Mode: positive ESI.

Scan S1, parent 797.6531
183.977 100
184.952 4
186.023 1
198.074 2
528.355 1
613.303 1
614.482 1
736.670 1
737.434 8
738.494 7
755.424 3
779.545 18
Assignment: Tentative composition C46H90N2O6P+. A better scan would help confirm this. RT 1291 s.

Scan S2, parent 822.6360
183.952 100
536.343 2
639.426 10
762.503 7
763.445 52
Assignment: Tentative composition C48H89NO7P+. A better scan would help confirm this. Some main peaks are unassigned, so the spectrum may be mixed. RT 1299 s.

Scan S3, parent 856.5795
146.982 38 C2H5NaO4P+
469.269 2
513.237 4 C27H39NaO6P+
651.534 20 C43H71O4+
673.516 100
797.509 14 C45H75NaO8P+ (C3H9N lost)
856.583 2 C48H84NNaO8P+ (precursor)
Assignment: Tentatively the lipid PC 40:6 (C48H84NO8P, [M+Na]+). Estimated probability 0.61. RT 1211 s.

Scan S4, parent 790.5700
146.982 16 C2H5NaO4P+
184.073 1
585.525 17 C39H69O3+
586.527 1
607.506 38
608.510 3
731.499 100 C41H73NaO7P+ (C3H9N lost)
732.502 8
790.572 17 C44H82NNaO7P+ (precursor)
Assignment: Likely formula C44H82NO7P ([M+Na]+, ion C44H82NNaO7P+). Class: Glycerophospholipids. Estimated probability 0.74. RT 1193 s.

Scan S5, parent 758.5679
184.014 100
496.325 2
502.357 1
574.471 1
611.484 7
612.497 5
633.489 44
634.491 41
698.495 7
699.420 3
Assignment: Tentative composition C42H81NO8P+. A better scan would help confirm this. Estimated probability 0.80. RT 1205 s.

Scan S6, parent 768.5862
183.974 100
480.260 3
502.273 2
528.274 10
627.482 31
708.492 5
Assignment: Tentative composition C44H83NO7P+. A better scan would help confirm this. Some main peaks are unassigned, so the spectrum may be mixed. RT 1225 s.

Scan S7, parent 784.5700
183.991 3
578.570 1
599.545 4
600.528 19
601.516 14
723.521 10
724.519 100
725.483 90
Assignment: Tentative composition C42H82NNaO8P+. What was isolated is the M+2 isotope of that ion. RT 1225 s.

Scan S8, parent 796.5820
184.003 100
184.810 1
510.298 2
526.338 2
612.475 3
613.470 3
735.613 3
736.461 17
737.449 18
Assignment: Tentative composition C45H83NO8P+. Estimated probability 0.72. RT 1178 s.

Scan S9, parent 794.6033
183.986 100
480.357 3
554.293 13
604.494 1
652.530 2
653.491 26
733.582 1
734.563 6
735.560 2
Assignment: Tentative composition C46H85NO7P+. A better scan would help confirm this. RT 1258 s.

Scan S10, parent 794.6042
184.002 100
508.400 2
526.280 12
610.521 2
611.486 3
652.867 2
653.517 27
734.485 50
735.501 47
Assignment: Tentative composition C46H85NO7P+. A better scan would help confirm this. RT 1292 s.

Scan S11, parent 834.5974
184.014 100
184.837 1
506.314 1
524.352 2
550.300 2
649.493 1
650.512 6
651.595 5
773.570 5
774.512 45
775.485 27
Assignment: Tentative composition C48H85NO8P+. A better scan would help confirm this. Estimated probability 0.72. RT 1204 s.

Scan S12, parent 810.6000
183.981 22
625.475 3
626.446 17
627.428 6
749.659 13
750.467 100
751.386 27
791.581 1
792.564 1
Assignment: Tentative composition C46H85NO8P+. A better scan would help confirm this. Some main peaks are unassigned, so the spectrum may be mixed. RT 1261 s.

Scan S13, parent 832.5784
146.982 39 C2H5NaO4P+
203.179 1
341.305 7 C21H41O3+
469.268 2
489.238 5 C25H39NaO6P+
627.534 16 C41H71O4+
649.516 100
773.509 19 C43H75NaO8P+ (C3H9N lost)
832.583 6 C46H84NNaO8P+ (precursor)
Assignment: Tentatively the lipid PC 38:4 (C46H84NO8P, [M+Na]+). Estimated probability 0.50. RT 1235 s.

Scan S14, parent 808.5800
146.982 55 C2H5NaO4P+
184.073 9
465.236 3
469.268 1
603.534 31 C39H71O4+
625.516 100
749.508 73 C41H75NaO8P+ (C3H9N lost)
808.582 47 C44H84NNaO8P+ (precursor)
Assignment: Tentative composition C44H84NNaO8P+. Estimated probability 0.64. RT 1264 s.

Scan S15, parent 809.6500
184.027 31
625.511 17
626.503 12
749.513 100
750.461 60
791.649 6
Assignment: Tentative composition C47H90N2O6P+. A better scan would help confirm this. Some main peaks are unassigned, so the spectrum may be mixed. RT 1264 s.

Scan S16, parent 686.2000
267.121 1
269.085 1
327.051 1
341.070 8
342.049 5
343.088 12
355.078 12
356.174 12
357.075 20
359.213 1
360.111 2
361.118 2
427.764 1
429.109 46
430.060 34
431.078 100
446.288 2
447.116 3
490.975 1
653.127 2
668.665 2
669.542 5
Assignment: Likely siloxane background ion. A better scan would help confirm this. Estimated probability 0.93. RT 1299 s.

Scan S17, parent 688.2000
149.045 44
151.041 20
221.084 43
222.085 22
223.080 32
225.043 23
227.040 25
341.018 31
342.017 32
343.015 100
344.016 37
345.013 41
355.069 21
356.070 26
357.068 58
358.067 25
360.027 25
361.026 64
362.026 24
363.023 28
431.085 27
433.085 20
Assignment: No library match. Formula: undetermined. Small ions: 149.045 C5H9O5+. RT 1293 s.

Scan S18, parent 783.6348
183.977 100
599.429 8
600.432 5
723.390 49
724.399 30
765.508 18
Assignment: Tentative composition C45H88N2O6P+. A better scan would help confirm this. Some main peaks are unassigned, so the spectrum may be mixed. RT 1239 s.

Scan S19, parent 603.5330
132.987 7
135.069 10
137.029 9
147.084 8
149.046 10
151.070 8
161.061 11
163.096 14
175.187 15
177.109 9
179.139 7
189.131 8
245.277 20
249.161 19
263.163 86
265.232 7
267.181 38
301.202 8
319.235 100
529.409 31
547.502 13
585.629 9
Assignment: Tentative composition C39H71O4+. Some main peaks are unassigned, so the spectrum may be mixed. RT 1274 s.

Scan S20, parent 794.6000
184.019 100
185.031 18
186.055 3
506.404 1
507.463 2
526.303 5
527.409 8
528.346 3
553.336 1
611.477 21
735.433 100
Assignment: Composition C46H85NO7P+; not identified further. A better scan would help confirm this. Some main peaks are unassigned, so the spectrum may be mixed. RT 1189 s.

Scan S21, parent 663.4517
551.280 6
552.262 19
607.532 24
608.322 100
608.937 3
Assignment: Composition C42H64O4P+; not identified further. A better scan would help confirm this. Some main peaks are unassigned, so the spectrum may be mixed. RT 1262 s.

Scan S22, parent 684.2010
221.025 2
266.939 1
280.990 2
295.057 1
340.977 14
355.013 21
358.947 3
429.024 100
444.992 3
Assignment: Likely siloxane background ion. A better scan would help confirm this. Estimated probability 0.93. RT 1288 s.

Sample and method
Instrument: LTQ Velos ETD
Run type: pooled QC
Method: LC-MS/MS lipidomics positive mode
Study: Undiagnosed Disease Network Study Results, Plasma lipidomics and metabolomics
